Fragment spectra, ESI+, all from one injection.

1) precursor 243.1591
55.054,8 [C4H7+]; 67.054,12 [C5H7+]; 69.070,10 [C5H9+]; 81.070,36 [C6H9+]; 91.054,17 [C7H7+]; 93.070,11 [C7H9+]; 95.049,6 [C6H7O+]; 95.085,10 [C7H11+]; 97.065,11 [C6H9O+]; 105.070,24 [C8H9+]; 107.085,9 [C8H11+]; 109.065,10 [C7H9O+]; 119.085,29 [C9H11+]; 121.101,17 [C9H13+]; 123.080,8 [C8H11O+]; 123.117,22 [C9H15+]; 129.070,8 [C10H9+]; 131.085,9 [C10H11+]; 133.101,15 [C10H13+]; 145.101,9 [C11H13+]; 147.117,100 [C11H15+]; 155.086,7 [C12H11+]; 157.101,30 [C12H13+]; 159.081,8 [C11H11O+]; 165.127,48 [C11H17O+]; 169.101,13; 175.112,31 [C12H15O+]; 183.117,13; 187.112,7; 193.122,21 [C12H17O2+]; 197.096,8; 197.132,8; 201.127,10; 215.143,6; 225.127,8; 229.143,89 [C12H21O4+]
Annotation: Tentatively the lipid FA 12:2;O2 methyl ester (C13H22O4, [M+H]+). Elutes at 8.6 min.

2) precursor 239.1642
55.018,16 [C3H3O+]; 55.054,5 [C4H7+]; 67.054,20 [C5H7+]; 69.070,5 [C5H9+]; 71.049,4 [C4H7O+]; 79.054,10 [C6H7+]; 81.070,13 [C6H9+]; 83.049,35 [C5H7O+]; 83.085,5 [C6H11+]; 91.054,5 [C7H7+]; 93.070,18 [C7H9+]; 95.085,9 [C7H11+]; 97.065,10 [C6H9O+]; 99.044,5 [C5H7O2+]; 105.070,4; 107.085,12 [C8H11+]; 109.101,14 [C8H13+]; 111.044,100 [C6H7O2+]; 111.080,28 [C7H11O+]; 115.039,16 [C5H7O3+]; 117.070,4; 119.085,7 [C9H11+]; 121.101,16 [C9H13+]; 125.060,6 [C7H9O2+]; 131.085,7 [C10H11+]; 135.117,28 [C10H15+]; 145.101,18 [C11H13+]; 147.117,5 [C11H15+]; 149.096,7 [C10H13O+]; 153.127,60 [C10H17O+]; 163.112,54 [C11H15O+]; 173.096,12 [C12H13O+]; 181.122,67 [C11H17O2+]; 191.106,40 [C12H15O2+]; 209.117,23 [C12H17O3+]; 227.128,28
Annotation: Ion formula probably C14H23O3+. Elutes at 8.7 min.

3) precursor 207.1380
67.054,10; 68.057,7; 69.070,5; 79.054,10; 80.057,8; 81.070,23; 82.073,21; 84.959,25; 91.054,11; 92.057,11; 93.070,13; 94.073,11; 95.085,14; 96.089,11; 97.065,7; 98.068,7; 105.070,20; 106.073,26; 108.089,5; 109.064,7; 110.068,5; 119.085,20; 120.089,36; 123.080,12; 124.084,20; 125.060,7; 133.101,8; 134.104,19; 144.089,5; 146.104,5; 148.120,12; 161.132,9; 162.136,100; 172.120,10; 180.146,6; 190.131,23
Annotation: Ion formula C13H19O2+; adduct and structure open. A better scan would help confirm this. Some main peaks are unassigned, so the spectrum may be mixed. Elutes at 8.9 min.

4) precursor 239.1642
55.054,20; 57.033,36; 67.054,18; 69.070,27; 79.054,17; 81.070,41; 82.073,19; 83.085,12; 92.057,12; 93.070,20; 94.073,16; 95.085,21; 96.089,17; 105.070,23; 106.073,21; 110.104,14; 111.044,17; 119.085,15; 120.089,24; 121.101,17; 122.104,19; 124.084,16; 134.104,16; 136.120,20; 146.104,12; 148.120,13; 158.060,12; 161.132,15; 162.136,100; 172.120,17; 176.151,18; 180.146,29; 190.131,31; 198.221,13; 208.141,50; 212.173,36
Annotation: Ion formula probably C14H23O3+. Some main peaks are unassigned, so the spectrum may be mixed. Elutes at 8.9 min.

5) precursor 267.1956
55.054,12 [C4H7+]; 57.033,14 [C3H5O+]; 67.054,10 [C5H7+]; 69.070,20 [C5H9+]; 71.049,13 [C4H7O+]; 81.070,25 [C6H9+]; 83.085,11 [C6H11+]; 93.070,23 [C7H9+]; 95.085,23 [C7H11+]; 105.070,14 [C8H9+]; 107.085,18 [C8H11+]; 109.065,14 [C7H9O+]; 109.101,13 [C8H13+]; 119.085,22 [C9H11+]; 121.101,14 [C9H13+]; 123.044,12 [C7H7O2+]; 123.080,13 [C8H11O+]; 133.101,19 [C10H13+]; 135.080,10 [C9H11O+]; 137.096,14 [C9H13O+]; 139.075,11 [C8H11O2+]; 147.117,11 [C11H15+]; 151.075,11 [C9H11O2+]; 151.112,13 [C10H15O+]; 161.132,33 [C12H17+]; 165.127,10 [C11H17O+]; 189.127,13 [C13H17O+]; 193.122,11 [C12H17O2+]; 207.117,10; 207.138,45 [C13H19O2+]; 221.132,10; 225.127,11; 235.133,100; 239.143,10; 249.185,12 [C16H25O2+]; 267.195,35 [C16H27O3+ (precursor)]
Annotation: Ion formula C16H27O3+; adduct and structure open. Elutes at 8.9 min.

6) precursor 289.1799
81.069,15 [C6H9+]; 85.028,11 [C4H5O2+]; 93.070,15 [C7H9+]; 95.085,16 [C7H11+]; 105.070,18 [C8H9+]; 107.085,19 [C8H11+]; 109.064,12 [C7H9O+]; 109.101,13 [C8H13+]; 119.085,19 [C9H11+]; 121.101,15 [C9H13+]; 131.085,12 [C10H11+]; 133.101,22 [C10H13+]; 135.080,15 [C9H11O+]; 145.101,21 [C11H13+]; 147.116,17 [C11H15+]; 149.096,11 [C10H13O+]; 157.101,13 [C12H13+]; 159.080,12 [C11H11O+]; 159.117,15 [C12H15+]; 161.096,13 [C11H13O+]; 171.116,14 [C13H15+]; 173.096,23 [C12H13O+]; 173.132,11 [C13H17+]; 183.116,11 [C14H15+]; 185.132,11 [C14H17+]; 187.111,17 [C13H15O+]; 189.127,10 [C13H17O+]; 215.106,15 [C14H15O2+]; 222.157,12; 229.122,22 [C15H17O2+]; 229.158,20 [C16H21O+]; 231.138,13 [C15H19O2+]; 240.167,39; 243.174,13 [C17H23O+]; 271.169,28 [C18H23O2+]; 289.179,100 [C18H25O3+ (precursor)]
Annotation: Ion formula C18H25O3+; adduct and structure open. Elutes at 9.0 min.

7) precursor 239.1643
55.018,8 [C3H3O+]; 55.054,6 [C4H7+]; 67.054,7 [C5H7+]; 69.070,6 [C5H9+]; 71.049,5 [C4H7O+]; 79.054,7 [C6H7+]; 81.070,11 [C6H9+]; 83.049,16 [C5H7O+]; 83.085,6 [C6H11+]; 93.070,14 [C7H9+]; 95.085,14 [C7H11+]; 97.065,14 [C6H9O+]; 107.085,11 [C8H11+]; 109.101,5 [C8H13+]; 113.059,6 [C6H9O2+]; 121.101,6 [C9H13+]; 125.060,9 [C7H9O2+]; 135.117,16 [C10H15+]; 143.085,5 [C11H11+]; 145.101,6 [C11H13+]; 153.127,100 [C10H17O+]; 157.101,5 [C12H13+]; 163.112,5 [C11H15O+]; 167.143,7 [C11H19O+]; 169.101,5 [C13H13+]; 171.117,5 [C13H15+]; 177.127,9 [C12H17O+]; 181.101,5; 181.122,5 [C11H17O2+]; 185.096,5; 187.112,5 [C13H15O+]; 195.117,6; 199.112,6; 205.122,10 [C13H17O2+]; 213.127,6; 223.133,10 [C13H19O3+]
Annotation: C14H23O3+; most likely C14H22O3 as [M+H]+. No structure assigned. Elutes at 9.0 min.

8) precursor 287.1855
79.054,20 [C6H7+]; 81.070,41 [C6H9+]; 83.049,19 [C5H7O+]; 93.070,32 [C7H9+]; 95.085,33 [C7H11+]; 97.064,29 [C6H9O+]; 107.085,24 [C8H11+]; 109.101,23 [C8H13+]; 115.039,29 [C5H7O3+]; 119.085,23 [C9H11+]; 121.101,30 [C9H13+]; 125.059,31 [C7H9O2+]; 131.085,23 [C10H11+]; 133.101,29 [C10H13+]; 135.117,23 [C10H15+]; 145.101,40 [C11H13+]; 153.127,79 [C10H17O+]; 157.101,30 [C12H13+]; 159.117,39 [C12H15+]; 171.116,30 [C13H15+]; 177.127,32 [C12H17O+]; 185.096,26 [C13H13O+]; 185.132,23 [C14H17+]; 187.111,31 [C13H15O+]; 199.111,25 [C14H15O+]; 205.122,55 [C13H17O2+]; 213.091,23; 213.127,23; 223.133,42 [C13H19O3+]; 227.106,28; 227.143,44; 229.122,19; 241.143,100 [C13H21O4+]; 241.158,29; 245.153,20; 269.153,44
Annotation: C15H27O5+; most likely C15H26O5 as [M+H]+. No structure assigned. Elutes at 9.0 min.

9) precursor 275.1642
67.054,10 [C5H7+]; 81.070,18 [C6H9+]; 91.054,9 [C7H7+]; 93.070,13 [C7H9+]; 95.085,19 [C7H11+]; 105.070,17 [C8H9+]; 107.085,14 [C8H11+]; 119.085,21 [C9H11+]; 121.101,12 [C9H13+]; 123.080,10 [C8H11O+]; 131.085,11 [C10H11+]; 133.101,17 [C10H13+]; 135.080,17 [C9H11O+]; 145.101,13 [C11H13+]; 147.117,14 [C11H15+]; 159.117,12 [C12H15+]; 161.132,12 [C12H17+]; 162.136,34; 171.117,9 [C13H15+]; 172.120,10; 173.096,10 [C12H13O+]; 173.132,9 [C13H17+]; 180.146,23; 187.112,9 [C13H15O+]; 190.131,17; 199.112,10 [C14H15O+]; 201.127,9 [C14H17O+]; 208.141,18; 215.107,12 [C14H15O2+]; 215.143,10 [C15H19O+]; 226.152,11; 243.159,11; 244.162,100; 257.153,9 [C17H21O2+]; 257.190,13; 275.164,33 [C17H23O3+ (precursor)]
Annotation: Ion formula C17H23O3+; adduct and structure open. Elutes at 9.1 min.

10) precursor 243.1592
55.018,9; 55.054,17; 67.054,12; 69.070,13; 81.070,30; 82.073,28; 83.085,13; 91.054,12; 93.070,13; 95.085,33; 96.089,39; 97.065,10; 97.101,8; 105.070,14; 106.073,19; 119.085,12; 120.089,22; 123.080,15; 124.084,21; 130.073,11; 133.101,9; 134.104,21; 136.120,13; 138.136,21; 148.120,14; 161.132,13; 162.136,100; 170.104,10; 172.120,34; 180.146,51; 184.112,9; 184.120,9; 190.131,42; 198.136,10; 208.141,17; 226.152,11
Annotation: Ion formula probably C13H23O4+. Some main peaks are unassigned, so the spectrum may be mixed. Elutes at 9.1 min.

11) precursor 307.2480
67.054,17 [C5H7+]; 69.070,15 [C5H9+]; 71.085,14 [C5H11+]; 79.054,14 [C6H7+]; 81.070,31 [C6H9+]; 89.059,22 [C4H9O2+]; 93.070,21 [C7H9+]; 95.049,14 [C6H7O+]; 95.085,28 [C7H11+]; 105.070,16 [C8H9+]; 107.085,25 [C8H11+]; 109.065,16 [C7H9O+]; 109.101,22 [C8H13+]; 119.085,22 [C9H11+]; 121.065,13 [C8H9O+]; 121.101,25 [C9H13+]; 123.080,25 [C8H11O+]; 131.085,15 [C10H11+]; 133.101,17 [C10H13+]; 135.080,17 [C9H11O+]; 135.117,16 [C10H15+]; 137.096,14 [C9H13O+]; 145.101,18 [C11H13+]; 149.096,14 [C10H13O+]; 159.117,15 [C12H15+]; 163.112,16 [C11H15O+]; 173.096,14; 173.132,17; 177.091,13; 177.127,13; 191.143,23 [C13H19O+]; 219.138,100; 247.169,13; 275.164,20; 275.201,18; 289.180,33
Annotation: C16H35O5+; most likely C16H34O5 as [M+H]+. No structure assigned. A better scan would help confirm this. Elutes at 9.1 min.

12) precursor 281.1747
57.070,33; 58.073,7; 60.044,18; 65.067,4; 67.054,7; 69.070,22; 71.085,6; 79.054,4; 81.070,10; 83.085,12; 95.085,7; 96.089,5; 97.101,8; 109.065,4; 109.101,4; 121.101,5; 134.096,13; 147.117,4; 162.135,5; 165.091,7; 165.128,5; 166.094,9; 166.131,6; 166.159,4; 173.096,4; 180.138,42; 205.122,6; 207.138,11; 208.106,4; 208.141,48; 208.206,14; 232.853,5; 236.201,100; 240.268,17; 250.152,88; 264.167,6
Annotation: Ion formula probably C16H25O4+. Some main peaks are unassigned, so the spectrum may be mixed. Elutes at 9.2 min.

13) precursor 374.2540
81.070,10 [C6H9+]; 83.085,9 [C6H11+]; 93.070,9 [C7H9+]; 95.085,10 [C7H11+]; 105.070,6 [C8H9+]; 107.085,9 [C8H11+]; 109.101,7 [C8H13+]; 111.044,6 [C6H7O2+]; 111.080,10 [C7H11O+]; 115.039,19 [C5H7O3+]; 119.085,6 [C9H11+]; 121.101,7 [C9H13+]; 131.086,7 [C10H11+]; 133.101,8 [C10H13+]; 135.080,8 [C9H11O+]; 139.075,9 [C8H11O2+]; 145.101,8 [C11H13+]; 149.096,6 [C10H13O+]; 163.075,9 [C10H11O2+]; 177.091,17 [C11H13O2+]; 187.148,7 [C14H19+]; 189.112,17 [C9H17O4+]; 201.164,6 [C15H21+]; 211.148,13 [C16H19+]; 229.159,26 [C16H21O+]; 247.169,55 [C16H23O2+]; 257.153,18 [C17H21O2+]; 261.185,23 [C17H25O2+]; 275.164,74 [C17H23O3+]; 279.195,39 [C17H27O3+]; 289.180,31 [C18H25O3+]; 293.175,28 [C17H25O4+]; 307.190,100 [C18H27O4+]; 321.206,9 [C19H29O4+]; 325.201,22 [C18H29O5+]; 339.216,12 [C19H31O5+]
Annotation: [M+NH4]+ of C19H32O6; a weak lead is dimethyl 6,12-dioxoheptadecanedioate, COC(=O)CCCCC(=O)CCCCCC(=O)CCCCC(=O)OC or something close to it. Likely class: Fatty Acyls. Elutes at 9.2 min.

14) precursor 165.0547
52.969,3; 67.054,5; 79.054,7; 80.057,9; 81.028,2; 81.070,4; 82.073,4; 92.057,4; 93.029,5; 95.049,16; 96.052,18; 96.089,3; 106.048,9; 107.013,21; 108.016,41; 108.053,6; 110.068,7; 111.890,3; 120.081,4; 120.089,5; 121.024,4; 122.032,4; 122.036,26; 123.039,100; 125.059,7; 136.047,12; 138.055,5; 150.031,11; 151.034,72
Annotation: Ion formula C9H9O3+; adduct and structure open. Some main peaks are unassigned, so the spectrum may be mixed. Elutes at 9.3 min.

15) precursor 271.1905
67.054,3; 69.070,5 [C5H9+]; 81.070,7 [C6H9+]; 83.085,4 [C6H11+]; 91.054,2; 93.070,5 [C7H9+]; 95.085,12 [C7H11+]; 97.065,4; 97.101,4; 105.070,5 [C8H9+]; 107.085,5 [C8H11+]; 109.065,3; 109.101,8 [C8H13+]; 119.085,11 [C9H11+]; 121.101,5 [C9H13+]; 123.080,14 [C8H11O+]; 133.101,7 [C10H13+]; 135.117,4; 137.096,10 [C9H13O+]; 143.086,3; 147.117,4 [C11H15+]; 149.133,2; 151.112,2; 151.148,2; 157.101,2; 159.117,3; 161.132,5 [C12H17+]; 175.148,26 [C13H19+]; 185.132,14 [C14H17+]; 193.159,18 [C13H21O+]; 203.143,16 [C14H19O+]; 211.169,2; 221.154,100 [C14H21O2+]; 239.164,34 [C14H23O3+]; 253.180,3; 257.175,10 [C14H25O4+]
Annotation: Tentatively the lipid FA 14:2;O2 methyl ester (C15H26O4, [M+H]+). Elutes at 9.3 min.

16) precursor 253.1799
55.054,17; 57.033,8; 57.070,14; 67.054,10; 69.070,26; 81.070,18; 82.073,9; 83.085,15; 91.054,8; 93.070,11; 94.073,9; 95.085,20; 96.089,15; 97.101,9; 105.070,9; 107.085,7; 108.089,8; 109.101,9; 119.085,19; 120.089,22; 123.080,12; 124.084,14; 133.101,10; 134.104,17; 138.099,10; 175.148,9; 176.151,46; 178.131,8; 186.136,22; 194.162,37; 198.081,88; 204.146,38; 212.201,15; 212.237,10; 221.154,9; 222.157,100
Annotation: Ion formula C15H25O3+; adduct and structure open. A better scan would help confirm this. Some main peaks are unassigned, so the spectrum may be mixed. Elutes at 9.4 min.

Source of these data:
Mass spectrometer: Orbitrap Fusion Lumos
Method: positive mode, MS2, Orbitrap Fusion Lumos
Material: algal extract mixed with marine dissolved organic matter
Study: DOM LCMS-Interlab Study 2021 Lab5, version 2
